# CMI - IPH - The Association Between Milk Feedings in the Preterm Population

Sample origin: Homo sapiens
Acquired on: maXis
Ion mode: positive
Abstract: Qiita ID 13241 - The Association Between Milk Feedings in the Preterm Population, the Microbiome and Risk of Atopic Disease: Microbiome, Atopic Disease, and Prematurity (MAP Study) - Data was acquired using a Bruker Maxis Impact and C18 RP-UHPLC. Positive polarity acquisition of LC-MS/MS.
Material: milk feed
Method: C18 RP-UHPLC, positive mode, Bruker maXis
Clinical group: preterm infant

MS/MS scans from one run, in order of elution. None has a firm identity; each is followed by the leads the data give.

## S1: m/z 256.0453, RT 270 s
# big peaks, over 30%
165.9771 [C7H4NS2+ (*Sc1nc2ccccc2s1)],194.0083 [C9H8NS2+ (*CCSc1nc2ccccc2s1)]
# mid-size peaks, 10 to 30%
136.0209 [C7H6NS+ (*c1nc2ccccc2s1)]
# small peaks, up to 10%
166.9797,167.9921 [C7H6NS2+ (*Sc1nc2ccccc2s1)],195.0117,196.0058
Result: [M+H]+ of C11H13NO2S2, probably 2-[2-(1,3-benzothiazol-2-ylsulfanyl)ethoxy]ethanol, OCCOCCSc1nc2ccccc2s1.
Structure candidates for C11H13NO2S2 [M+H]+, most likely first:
2-[2-(1,3-benzothiazol-2-ylsulfanyl)ethoxy]ethanol, OCCOCCSc1nc2ccccc2s1, p=0.79
other, p=0.21

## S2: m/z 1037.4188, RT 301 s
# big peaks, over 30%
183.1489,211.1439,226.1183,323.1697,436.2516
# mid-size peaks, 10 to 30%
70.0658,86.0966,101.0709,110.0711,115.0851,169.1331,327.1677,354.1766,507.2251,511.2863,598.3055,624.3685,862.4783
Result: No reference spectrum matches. Formula: undetermined. Small ions: 115.0851 C5H11N2O+, 101.0709 C4H9N2O+, 86.0966 C5H12N+, 70.0658 C4H8N+.

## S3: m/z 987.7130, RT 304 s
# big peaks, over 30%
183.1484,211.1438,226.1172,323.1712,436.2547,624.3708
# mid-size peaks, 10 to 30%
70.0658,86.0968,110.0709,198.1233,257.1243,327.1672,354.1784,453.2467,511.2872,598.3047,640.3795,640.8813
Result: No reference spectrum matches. Formula: undetermined. Small ions: 86.0968 C5H12N+, 70.0658 C4H8N+.
